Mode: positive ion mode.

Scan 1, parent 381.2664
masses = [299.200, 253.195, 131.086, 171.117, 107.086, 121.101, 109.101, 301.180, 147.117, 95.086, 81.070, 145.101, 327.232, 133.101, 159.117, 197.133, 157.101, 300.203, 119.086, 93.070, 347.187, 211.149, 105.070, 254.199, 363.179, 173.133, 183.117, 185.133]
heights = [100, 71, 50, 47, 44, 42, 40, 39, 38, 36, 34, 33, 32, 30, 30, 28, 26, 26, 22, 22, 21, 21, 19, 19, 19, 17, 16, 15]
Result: Low-mass fragments fit 171.117 C13H15+, 131.086 C10H11+, 107.086 C8H11+. Eluted at 3.5 min.

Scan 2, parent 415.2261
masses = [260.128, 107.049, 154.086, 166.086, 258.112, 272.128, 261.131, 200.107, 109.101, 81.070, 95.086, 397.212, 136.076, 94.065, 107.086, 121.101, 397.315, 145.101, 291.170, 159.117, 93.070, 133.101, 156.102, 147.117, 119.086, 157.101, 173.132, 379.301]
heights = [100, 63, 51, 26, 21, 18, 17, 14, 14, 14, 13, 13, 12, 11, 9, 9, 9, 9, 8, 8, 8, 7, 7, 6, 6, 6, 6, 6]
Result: Low-mass fragments fit 109.101 C8H13+, 95.086 C7H11+, 81.070 C6H9+. Eluted at 3.5 min.

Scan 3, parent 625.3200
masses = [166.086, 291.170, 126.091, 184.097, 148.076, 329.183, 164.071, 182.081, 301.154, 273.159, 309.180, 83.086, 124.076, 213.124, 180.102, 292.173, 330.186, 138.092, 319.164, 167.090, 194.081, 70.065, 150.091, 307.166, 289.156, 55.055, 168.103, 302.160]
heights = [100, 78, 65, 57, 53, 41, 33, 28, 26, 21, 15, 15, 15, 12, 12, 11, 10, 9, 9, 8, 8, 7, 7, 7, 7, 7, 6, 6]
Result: Low-mass fragments fit 138.092 C8H12NO+, 83.086 C6H11+, 70.065 C4H8N+. Eluted at 3.5 min.

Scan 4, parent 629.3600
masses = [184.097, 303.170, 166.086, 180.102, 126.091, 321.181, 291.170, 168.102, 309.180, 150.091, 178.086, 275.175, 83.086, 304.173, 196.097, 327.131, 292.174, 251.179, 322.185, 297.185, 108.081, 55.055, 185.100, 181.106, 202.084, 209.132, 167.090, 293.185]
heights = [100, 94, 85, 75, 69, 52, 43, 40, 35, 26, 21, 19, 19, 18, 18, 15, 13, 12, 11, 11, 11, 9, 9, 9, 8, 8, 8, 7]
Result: Low-mass fragments fit 108.081 C7H10N+, 83.086 C6H11+, 55.055 C4H7+. Eluted at 3.5 min.

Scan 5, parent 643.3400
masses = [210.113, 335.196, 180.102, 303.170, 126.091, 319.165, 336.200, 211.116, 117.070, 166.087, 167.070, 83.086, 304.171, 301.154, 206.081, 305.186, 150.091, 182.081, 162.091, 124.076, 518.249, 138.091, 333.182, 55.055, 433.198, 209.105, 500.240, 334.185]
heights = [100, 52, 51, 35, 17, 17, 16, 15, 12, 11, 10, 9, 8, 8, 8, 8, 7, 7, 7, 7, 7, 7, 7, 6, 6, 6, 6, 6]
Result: Low-mass fragments fit 117.070 C9H9+, 83.086 C6H11+, 55.055 C4H7+. Eluted at 3.5 min.

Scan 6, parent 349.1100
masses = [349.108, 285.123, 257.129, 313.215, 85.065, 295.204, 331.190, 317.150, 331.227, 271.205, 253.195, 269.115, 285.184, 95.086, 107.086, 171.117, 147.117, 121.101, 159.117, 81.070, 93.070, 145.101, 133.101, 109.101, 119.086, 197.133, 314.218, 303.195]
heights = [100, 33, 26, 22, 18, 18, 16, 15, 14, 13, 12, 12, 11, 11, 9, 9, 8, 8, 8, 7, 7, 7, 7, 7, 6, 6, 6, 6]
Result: Ion formula probably C16H22NaO5S+. This scan alone may not settle the call. Much of the strong signal is not assigned to this ion. Eluted at 3.6 min.

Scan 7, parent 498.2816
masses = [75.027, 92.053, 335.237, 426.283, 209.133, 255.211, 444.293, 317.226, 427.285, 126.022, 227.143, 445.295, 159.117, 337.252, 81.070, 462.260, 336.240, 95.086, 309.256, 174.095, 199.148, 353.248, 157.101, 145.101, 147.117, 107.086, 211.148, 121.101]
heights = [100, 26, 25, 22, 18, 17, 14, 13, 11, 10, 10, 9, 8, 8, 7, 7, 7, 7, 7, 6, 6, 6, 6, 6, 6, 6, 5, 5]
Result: Ion formula probably C27H41NNaO6+. This ion alone may not settle the call. Much of the strong signal is not assigned to this ion. Eluted at 3.6 min.

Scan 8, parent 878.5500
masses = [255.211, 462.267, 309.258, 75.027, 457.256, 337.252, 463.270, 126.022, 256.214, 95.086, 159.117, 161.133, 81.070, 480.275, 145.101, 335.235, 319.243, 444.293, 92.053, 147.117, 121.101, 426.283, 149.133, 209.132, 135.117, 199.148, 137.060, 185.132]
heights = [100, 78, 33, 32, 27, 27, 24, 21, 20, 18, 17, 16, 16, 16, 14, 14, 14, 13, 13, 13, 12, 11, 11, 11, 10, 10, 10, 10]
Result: Low-mass fragments fit 161.133 C12H17+, 159.117 C12H15+, 95.086 C7H11+. Eluted at 3.6 min.

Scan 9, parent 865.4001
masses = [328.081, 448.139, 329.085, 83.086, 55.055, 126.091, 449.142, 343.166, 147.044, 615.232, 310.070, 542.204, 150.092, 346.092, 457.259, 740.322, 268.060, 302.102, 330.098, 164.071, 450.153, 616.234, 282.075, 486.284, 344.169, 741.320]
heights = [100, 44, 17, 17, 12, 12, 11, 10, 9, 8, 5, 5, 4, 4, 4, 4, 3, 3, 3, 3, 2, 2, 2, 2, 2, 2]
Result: Low-mass fragments fit 83.086 C6H11+, 55.055 C4H7+. Eluted at 3.6 min.

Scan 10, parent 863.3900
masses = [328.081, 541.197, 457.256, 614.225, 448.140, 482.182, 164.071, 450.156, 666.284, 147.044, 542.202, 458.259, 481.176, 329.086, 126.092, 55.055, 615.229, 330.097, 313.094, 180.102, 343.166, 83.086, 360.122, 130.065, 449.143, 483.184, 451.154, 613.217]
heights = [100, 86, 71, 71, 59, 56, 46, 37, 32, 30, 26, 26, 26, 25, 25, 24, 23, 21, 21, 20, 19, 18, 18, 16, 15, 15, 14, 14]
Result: Low-mass fragments fit 126.092 C7H12NO+, 83.086 C6H11+, 55.055 C4H7+. Eluted at 3.6 min.

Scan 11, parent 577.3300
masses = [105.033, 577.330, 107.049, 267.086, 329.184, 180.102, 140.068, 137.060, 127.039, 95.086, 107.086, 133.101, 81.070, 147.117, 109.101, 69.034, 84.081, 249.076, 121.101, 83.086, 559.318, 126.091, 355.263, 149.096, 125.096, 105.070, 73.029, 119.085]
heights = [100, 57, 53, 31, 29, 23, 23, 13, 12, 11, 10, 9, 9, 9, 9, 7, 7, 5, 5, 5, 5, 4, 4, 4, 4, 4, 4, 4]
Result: Ranked ion formulas (unconfirmed): C31H49N2O6S+ (94% of fragment height); C34H45N2O6+ (94% of fragment height). Low-mass fragments fit 133.101 C10H13+, 107.086 C8H11+, 95.086 C7H11+. Eluted at 3.7 min.

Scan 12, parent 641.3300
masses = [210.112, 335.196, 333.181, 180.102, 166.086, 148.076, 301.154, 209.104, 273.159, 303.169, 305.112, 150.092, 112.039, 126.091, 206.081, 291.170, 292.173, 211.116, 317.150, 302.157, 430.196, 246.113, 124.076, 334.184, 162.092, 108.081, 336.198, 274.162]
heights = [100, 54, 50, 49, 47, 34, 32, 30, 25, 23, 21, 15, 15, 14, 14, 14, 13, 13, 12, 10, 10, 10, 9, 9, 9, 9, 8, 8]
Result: Low-mass fragments fit 150.092 C9H12NO+, 112.039 C5H6NO2+, 108.081 C7H10N+. Eluted at 3.7 min.

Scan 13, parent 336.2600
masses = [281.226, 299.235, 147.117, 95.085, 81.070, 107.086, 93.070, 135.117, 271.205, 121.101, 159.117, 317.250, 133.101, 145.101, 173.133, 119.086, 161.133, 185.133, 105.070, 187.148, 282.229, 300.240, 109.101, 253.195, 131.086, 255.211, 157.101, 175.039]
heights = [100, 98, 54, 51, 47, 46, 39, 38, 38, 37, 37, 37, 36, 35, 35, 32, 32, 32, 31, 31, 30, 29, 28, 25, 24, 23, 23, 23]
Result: Low-mass fragments fit 107.086 C8H11+, 95.085 C7H11+, 81.070 C6H9+. Eluted at 3.7 min.

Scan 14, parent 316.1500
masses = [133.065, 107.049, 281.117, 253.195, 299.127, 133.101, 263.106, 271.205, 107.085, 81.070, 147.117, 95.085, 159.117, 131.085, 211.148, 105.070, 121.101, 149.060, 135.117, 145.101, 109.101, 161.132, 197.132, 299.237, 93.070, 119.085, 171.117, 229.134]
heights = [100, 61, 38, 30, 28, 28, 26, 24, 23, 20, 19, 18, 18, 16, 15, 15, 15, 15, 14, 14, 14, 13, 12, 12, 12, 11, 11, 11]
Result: Low-mass fragments fit 133.101 C10H13+, 107.085 C8H11+, 81.070 C6H9+. Eluted at 3.7 min.

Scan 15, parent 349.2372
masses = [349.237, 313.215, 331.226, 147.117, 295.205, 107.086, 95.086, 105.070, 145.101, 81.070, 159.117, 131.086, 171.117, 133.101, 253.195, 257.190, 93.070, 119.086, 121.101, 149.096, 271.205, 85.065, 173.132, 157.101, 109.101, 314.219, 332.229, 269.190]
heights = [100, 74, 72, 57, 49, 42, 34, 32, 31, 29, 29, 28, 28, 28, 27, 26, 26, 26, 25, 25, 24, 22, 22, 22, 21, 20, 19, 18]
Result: Main product ions: 331.226 C21H31O3+, 313.215 C21H29O2+. Tentatively Alfadolone, CC12CC(=O)C3C(CCC4CC(O)CCC43C)C1CCC2C(=O)CO or a related isomer (C21H32O4, [M+H]+). Eluted at 3.7 min.
Chance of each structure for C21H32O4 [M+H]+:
Alfadolone, CC12CC(=O)C3C(CCC4CC(O)CCC43C)C1CCC2C(=O)CO, p=46%
CC(=O)C1(O)CCC2C3CCC4CC(O)CCC4(C)C3C(=O)CC21C, p=20%
CC(=O)C1CCC2C3CCC4CC(O)C(O)CC4(C)C3C(=O)CC12C, p=7%
none of these, p=27%

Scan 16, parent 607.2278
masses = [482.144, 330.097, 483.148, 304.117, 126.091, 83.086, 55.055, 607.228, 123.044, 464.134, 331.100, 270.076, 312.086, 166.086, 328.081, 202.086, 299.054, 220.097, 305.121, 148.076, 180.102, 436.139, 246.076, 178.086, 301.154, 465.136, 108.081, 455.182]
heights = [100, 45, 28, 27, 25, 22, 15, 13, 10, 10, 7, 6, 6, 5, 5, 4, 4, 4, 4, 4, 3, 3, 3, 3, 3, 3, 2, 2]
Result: Low-mass fragments fit 83.086 C6H11+, 55.055 C4H7+. Eluted at 3.7 min.

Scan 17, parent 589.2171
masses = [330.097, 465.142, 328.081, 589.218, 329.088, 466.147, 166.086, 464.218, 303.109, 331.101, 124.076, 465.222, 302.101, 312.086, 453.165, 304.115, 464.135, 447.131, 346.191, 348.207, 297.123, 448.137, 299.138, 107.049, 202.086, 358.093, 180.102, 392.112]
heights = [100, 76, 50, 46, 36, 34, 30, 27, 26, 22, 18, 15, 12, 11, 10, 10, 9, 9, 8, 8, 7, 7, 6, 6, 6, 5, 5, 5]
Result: Ranked ion formulas (unconfirmed): C32H33N2O9+ (96% of fragment height). Eluted at 3.7 min.

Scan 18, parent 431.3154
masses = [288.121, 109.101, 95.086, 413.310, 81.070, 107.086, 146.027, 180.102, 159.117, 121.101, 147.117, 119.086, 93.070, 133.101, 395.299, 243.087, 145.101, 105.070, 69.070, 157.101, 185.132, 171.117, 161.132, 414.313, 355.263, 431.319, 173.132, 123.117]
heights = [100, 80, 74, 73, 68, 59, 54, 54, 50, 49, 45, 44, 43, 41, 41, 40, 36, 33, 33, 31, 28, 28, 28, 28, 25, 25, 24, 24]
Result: The ion is C27H43O4+. Eluted at 3.7 min.

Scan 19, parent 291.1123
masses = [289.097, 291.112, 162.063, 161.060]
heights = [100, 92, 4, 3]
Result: Ranked ion formulas (unconfirmed): C18H15N2O2+ (87% of fragment height). If right, neutral C18H14N2O2, [M+H]+. Eluted at 3.8 min.

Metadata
Sample origin: Rattus norvegicus
Acquired on: Q Exactive
Material: feces
Study: ONR RatStudy
Accession: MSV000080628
